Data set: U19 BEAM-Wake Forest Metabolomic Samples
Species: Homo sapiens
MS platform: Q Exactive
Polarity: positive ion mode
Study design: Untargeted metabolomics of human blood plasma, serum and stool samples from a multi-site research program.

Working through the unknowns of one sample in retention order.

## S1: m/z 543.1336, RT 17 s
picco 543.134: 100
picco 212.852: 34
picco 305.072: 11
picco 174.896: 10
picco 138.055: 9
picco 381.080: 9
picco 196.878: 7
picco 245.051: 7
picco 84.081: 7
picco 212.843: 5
Fragments with one fitting formula: 138.055 C7H8NO2+, 84.081 C5H10N+. Often a marker: 84.081 (lysine or pipecolate immonium); isomers are possible.

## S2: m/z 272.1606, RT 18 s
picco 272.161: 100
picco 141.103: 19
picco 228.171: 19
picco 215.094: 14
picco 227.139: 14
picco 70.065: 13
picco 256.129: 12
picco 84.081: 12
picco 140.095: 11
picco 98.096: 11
Ion C12H22N3O4+, likely [M+H]+ of C12H21N3O4; structure open. Estimated probability 0.76.
Peak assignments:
70.065 C4H8N+
84.081 C5H10N+
98.096 C6H12N+
141.103 C7H13N2O+
227.139 C11H19N2O3+ (CH3NO lost)
228.171 C11H22N3O2+ (CO2 lost)
256.129 C11H18N3O4+ (CH4 lost)
272.161 precursor

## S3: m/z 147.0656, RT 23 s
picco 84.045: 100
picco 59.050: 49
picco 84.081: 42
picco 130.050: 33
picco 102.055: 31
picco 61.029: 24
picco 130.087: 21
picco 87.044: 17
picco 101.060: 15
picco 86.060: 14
Mass differences fit CH2O2 to 101.060, C2H4O2 to 87.044. Fragments with one fitting formula: 102.055 C4H8NO2+, 101.060 C5H9O2+, 87.044 C4H7O2+, 86.060 C4H8NO+, 84.081 C5H10N+, 84.045 C4H6NO+, 61.029 C2H5O2+, 59.050 C3H7O+. Often a marker: 84.081 (lysine or pipecolate immonium), 84.045 (glutamate or glutamine fragment); isomers are possible.

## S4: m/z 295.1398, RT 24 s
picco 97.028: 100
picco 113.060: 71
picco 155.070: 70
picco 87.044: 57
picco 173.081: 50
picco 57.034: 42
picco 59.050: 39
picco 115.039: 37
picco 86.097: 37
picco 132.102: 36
Tentative formulas, best first: C13H19N4O4+ 0.53. If right, neutral C13H18N4O4, [M+H]+. If C13H19N4O4+: fragment formulas: 173.081 C8H13O4+, 155.070 C8H11O3+, 132.102 C6H14NO2+, 115.039 C5H7O3+, 113.060 C6H9O2+, 97.028 C5H5O2+, 87.044 C4H7O2+, 86.097 C5H12N+, 59.050 C3H7O+, 57.034 C3H5O+.

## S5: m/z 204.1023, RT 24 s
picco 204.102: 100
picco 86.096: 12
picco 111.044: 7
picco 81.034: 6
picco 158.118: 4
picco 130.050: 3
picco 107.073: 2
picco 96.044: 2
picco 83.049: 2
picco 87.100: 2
Ion formula probably C12H14NO2+. Estimated probability 0.52.
Peak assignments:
81.034 C5H5O+
83.049 C5H7O+
96.044 C5H6NO+
107.073 C7H9N+•
111.044 C6H7O2+ (C6H7N lost)
204.102 precursor
Candidates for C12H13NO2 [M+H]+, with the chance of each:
0.19 [5-(anilinomethyl)furan-2-yl]methanol, OCc1ccc(CNc2ccccc2)o1
0.81 not listed

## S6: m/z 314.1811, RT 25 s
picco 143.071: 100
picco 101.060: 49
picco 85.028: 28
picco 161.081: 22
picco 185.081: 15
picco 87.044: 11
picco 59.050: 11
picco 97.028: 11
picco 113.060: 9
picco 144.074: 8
Ion C12H28NO8+, likely [M+NH4]+ of C12H24O8; structure open. Estimated probability 0.81.
Peak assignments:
59.050 C3H7O+
85.028 C4H5O2+
87.044 C4H7O2+
97.028 C5H5O2+
101.060 C5H9O2+
113.060 C6H9O2+
143.071 C7H11O3+
161.081 C7H13O4+
185.081 C9H13O4+

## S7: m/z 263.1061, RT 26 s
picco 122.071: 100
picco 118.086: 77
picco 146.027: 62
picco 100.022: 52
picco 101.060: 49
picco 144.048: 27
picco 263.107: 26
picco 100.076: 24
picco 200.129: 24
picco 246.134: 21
Fragments with one fitting formula: 122.071 C6H8N3+, 118.086 C5H12NO2+, 101.060 C5H9O2+, 100.076 C5H10NO+.

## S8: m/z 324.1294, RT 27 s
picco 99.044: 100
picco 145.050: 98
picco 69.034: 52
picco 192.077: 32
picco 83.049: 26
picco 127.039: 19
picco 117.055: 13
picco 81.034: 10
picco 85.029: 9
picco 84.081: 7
Ion formula probably C12H22NO9+. Estimated probability 0.58.
Peak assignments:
69.034 C4H5O+
81.034 C5H5O+
83.049 C5H7O+
85.029 C4H5O2+
99.044 C5H7O2+
117.055 C5H9O3+
127.039 C6H7O3+
145.050 C6H9O4+

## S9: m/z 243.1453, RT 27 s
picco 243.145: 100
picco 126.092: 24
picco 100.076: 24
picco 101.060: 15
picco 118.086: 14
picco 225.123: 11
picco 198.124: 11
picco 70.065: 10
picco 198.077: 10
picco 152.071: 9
Tentative formulas, best first: C10H19N4O3+ 0.82. If right, neutral C10H18N4O3, [M+H]+. If C10H19N4O3+: assigned ions: 198.124 C9H16N3O2+, 152.071 C8H10NO2+, 126.092 C7H12NO+, 118.086 C5H12NO2+, 101.060 C5H9O2+, 100.076 C5H10NO+, 70.065 C4H8N+. Mass differences fit CH3NO to 198.124.

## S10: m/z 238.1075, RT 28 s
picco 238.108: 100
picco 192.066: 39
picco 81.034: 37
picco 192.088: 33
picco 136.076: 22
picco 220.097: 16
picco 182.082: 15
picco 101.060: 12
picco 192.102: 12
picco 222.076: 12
Tentatively 3-(4-hydroxyphenyl)-2-(propanoylamino)propanoic acid, CCC(=O)NC(Cc1ccc(O)cc1)C(=O)O or a related isomer (C12H15NO4, [M+H]+). Likely class: Carboxylic acids and derivatives. Estimated probability 0.66.
Peak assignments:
81.034 C5H5O+
101.060 C5H9O2+
136.076 C8H10NO+
182.082 C9H12NO3+ (C3H4O lost)
192.066 C10H10NO3+ (C2H6O lost)
192.102 C11H14NO2+ (CH2O2 lost)
220.097 C12H14NO3+ (H2O lost)
222.076 C11H12NO4+ (CH4 lost)
238.108 precursor
Candidates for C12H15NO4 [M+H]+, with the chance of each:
0.42 3-(4-hydroxyphenyl)-2-(propanoylamino)propanoic acid, CCC(=O)NC(Cc1ccc(O)cc1)C(=O)O
0.58 not listed

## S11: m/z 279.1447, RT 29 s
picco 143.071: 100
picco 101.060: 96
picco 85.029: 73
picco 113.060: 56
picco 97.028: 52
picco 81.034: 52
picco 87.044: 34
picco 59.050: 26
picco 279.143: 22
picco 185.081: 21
Fragments with one fitting formula: 143.071 C7H11O3+, 113.060 C6H9O2+, 101.060 C5H9O2+, 87.044 C4H7O2+, 85.029 C4H5O2+, 59.050 C3H7O+.

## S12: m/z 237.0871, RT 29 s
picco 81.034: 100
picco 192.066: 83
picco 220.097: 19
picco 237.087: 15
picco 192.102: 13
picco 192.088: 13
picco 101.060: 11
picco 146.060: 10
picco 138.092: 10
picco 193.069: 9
Ion formula probably C11H13N2O4+. Estimated probability 0.63.
Peak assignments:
81.034 C5H5O+
101.060 C5H9O2+
138.092 C8H12NO+ (C3HNO3 lost)
146.060 C9H8NO+ (C2H5NO3 lost)
192.066 C10H10NO3+ (CH3NO lost)
237.087 precursor

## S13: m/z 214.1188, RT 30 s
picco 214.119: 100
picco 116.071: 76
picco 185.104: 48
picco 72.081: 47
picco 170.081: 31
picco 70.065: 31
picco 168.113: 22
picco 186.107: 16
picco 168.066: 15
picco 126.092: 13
Ion C9H16N3O3+, likely [M+H]+ of C9H15N3O3; structure open. Estimated probability 0.84.
Peak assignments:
70.065 C4H8N+
72.081 C4H10N+
116.071 C5H10NO2+ (C4H6N2O lost)
126.092 C7H12NO+ (C2H4N2O2 lost)
168.066 C8H10NO3+ (CH6N2 lost)
168.113 C8H14N3O+ (CH2O2 lost)
170.081 C8H12NO3+ (CH4N2 lost)
214.119 precursor

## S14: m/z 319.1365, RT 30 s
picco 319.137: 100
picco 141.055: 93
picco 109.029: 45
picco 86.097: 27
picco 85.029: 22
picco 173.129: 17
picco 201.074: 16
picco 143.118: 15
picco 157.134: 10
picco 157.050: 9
Fragments with one fitting formula: 173.129 C8H17N2O2+, 157.134 C8H17N2O+, 143.118 C7H15N2O+, 141.055 C7H9O3+, 109.029 C6H5O2+, 86.097 C5H12N+, 85.029 C4H5O2+. Often a marker: 86.097 (leucine or isoleucine immonium); isomers are possible.

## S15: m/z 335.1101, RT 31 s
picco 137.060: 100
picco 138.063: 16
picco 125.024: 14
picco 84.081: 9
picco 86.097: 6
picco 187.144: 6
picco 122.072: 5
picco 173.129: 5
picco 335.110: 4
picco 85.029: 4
Tentative formulas, best first: C13H15N6O5+ 0.18; C13H23N2O4S2+ 0.08. Fragments with one fitting formula: 173.129 C8H17N2O2+, 137.060 C8H9O2+, 125.024 C6H5O3+, 122.072 C6H8N3+, 86.097 C5H12N+, 84.081 C5H10N+.
